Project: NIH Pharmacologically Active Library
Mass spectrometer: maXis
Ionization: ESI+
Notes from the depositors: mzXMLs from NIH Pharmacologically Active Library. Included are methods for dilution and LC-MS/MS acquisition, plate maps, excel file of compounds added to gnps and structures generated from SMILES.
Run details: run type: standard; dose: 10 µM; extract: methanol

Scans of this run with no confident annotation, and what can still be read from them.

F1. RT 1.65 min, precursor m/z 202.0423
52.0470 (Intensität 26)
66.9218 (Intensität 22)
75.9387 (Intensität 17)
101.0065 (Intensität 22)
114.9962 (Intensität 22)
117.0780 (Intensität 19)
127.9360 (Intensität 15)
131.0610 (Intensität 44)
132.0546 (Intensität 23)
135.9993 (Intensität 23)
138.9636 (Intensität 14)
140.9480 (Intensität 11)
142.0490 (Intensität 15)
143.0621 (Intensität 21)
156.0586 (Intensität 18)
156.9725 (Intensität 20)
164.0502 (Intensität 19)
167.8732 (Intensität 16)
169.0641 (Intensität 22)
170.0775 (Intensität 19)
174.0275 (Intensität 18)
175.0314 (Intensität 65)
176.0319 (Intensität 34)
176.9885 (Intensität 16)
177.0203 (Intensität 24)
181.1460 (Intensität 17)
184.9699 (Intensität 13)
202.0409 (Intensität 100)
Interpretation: Tentatively Thiabendazole, c1ccc2[nH]c(-c3cscn3)nc2c1 (C10H7N3S, [M+H]+). Much of the strong signal is not assigned to this ion.

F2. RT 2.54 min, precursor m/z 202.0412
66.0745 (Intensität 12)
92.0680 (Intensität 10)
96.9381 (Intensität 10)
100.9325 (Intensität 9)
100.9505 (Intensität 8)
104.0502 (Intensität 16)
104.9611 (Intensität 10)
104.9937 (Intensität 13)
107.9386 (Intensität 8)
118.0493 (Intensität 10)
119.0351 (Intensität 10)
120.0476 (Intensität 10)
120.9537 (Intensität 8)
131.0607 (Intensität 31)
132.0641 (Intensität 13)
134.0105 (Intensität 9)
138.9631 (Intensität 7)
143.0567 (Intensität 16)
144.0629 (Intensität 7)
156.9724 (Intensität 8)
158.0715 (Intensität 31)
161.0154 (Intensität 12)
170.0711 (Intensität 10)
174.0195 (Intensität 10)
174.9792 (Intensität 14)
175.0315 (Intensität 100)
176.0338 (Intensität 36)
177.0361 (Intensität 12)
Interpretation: Tentatively Thiabendazole, c1ccc2[nH]c(-c3cscn3)nc2c1 (C10H7N3S, [M+H]+). Confidence 0.61.
Candidates for C10H7N3S [M+H]+, with the chance of each: Thiabendazole, c1ccc2[nH]c(-c3cscn3)nc2c1: 0.61; none of these: 0.39
Peaks: m/z 104.0502 C7H6N+ loss of C3H2N2S; m/z 131.0607 C8H7N2+ loss of C2HNS; m/z 158.0715 C9H8N3+ loss of CS; m/z 161.0154 C8H5N2S+ loss of C2H3N; m/z 170.0711 C10H8N3+ loss of S; m/z 175.0315 C9H7N2S+ loss of HCN

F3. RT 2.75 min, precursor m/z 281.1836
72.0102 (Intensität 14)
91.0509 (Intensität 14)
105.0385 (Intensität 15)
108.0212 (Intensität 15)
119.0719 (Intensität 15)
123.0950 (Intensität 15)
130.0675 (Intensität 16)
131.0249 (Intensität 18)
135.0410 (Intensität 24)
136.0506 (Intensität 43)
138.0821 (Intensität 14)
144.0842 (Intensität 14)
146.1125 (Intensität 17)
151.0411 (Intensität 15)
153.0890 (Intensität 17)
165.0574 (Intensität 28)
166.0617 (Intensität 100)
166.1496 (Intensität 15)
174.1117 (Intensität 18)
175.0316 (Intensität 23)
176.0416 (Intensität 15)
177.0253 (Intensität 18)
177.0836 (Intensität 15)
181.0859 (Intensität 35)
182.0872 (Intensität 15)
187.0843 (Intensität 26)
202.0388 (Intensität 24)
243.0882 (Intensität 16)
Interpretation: Tentative composition C15H25N2O3+. Much of the strong signal is not assigned to this ion.

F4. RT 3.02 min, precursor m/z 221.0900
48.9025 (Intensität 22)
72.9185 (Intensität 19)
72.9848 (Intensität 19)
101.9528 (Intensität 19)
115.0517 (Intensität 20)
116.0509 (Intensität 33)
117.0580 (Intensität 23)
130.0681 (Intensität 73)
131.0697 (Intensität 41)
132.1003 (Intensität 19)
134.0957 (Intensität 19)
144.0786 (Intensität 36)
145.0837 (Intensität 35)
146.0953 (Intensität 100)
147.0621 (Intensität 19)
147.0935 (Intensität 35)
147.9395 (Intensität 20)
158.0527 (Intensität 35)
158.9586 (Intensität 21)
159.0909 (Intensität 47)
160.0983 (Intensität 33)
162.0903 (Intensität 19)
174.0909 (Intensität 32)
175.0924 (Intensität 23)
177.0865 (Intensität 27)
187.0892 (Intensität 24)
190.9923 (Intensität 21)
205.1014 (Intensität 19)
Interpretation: Tentative composition C11H13N2O3+. Much of the strong signal is not assigned to this ion.

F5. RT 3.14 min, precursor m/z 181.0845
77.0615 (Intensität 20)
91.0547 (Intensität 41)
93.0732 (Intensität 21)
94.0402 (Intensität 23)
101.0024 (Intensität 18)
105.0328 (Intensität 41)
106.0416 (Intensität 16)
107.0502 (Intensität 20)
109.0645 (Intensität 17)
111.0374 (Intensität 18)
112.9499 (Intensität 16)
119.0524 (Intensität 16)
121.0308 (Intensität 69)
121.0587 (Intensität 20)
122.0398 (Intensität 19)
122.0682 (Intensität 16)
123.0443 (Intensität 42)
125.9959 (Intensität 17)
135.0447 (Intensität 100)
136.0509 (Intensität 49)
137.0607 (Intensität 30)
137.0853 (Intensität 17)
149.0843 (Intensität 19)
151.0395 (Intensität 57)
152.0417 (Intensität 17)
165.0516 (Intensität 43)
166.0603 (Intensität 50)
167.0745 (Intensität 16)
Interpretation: Tentative composition C10H13O3+. Confidence 0.63.
Peaks: m/z 91.0547 C7H7+ loss of C3H6O3; m/z 105.0328 C7H5O+ loss of C3H8O2; m/z 107.0502 C7H7O+ loss of C3H6O2; m/z 109.0645 C7H9O+ loss of C3H4O2; m/z 123.0443 C7H7O2+ loss of C3H6O; m/z 135.0447 C8H7O2+ loss of C2H6O; m/z 137.0607 C8H9O2+ loss of C2H4O; m/z 151.0395 C8H7O3+ loss of C2H6

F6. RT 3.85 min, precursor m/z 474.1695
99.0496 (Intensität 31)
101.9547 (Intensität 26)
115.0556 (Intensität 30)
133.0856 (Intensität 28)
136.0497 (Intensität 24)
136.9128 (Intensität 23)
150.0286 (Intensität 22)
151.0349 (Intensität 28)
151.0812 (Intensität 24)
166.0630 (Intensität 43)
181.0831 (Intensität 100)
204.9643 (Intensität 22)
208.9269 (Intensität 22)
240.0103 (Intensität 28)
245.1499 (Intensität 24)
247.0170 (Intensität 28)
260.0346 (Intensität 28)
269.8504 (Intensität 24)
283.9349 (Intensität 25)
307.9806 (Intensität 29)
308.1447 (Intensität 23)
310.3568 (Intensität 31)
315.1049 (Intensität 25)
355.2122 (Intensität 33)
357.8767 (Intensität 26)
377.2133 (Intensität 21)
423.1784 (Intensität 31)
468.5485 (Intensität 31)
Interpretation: Tentative composition C28H28NO4S+. This scan alone may not settle the call. Much of the strong signal is not assigned to this ion.
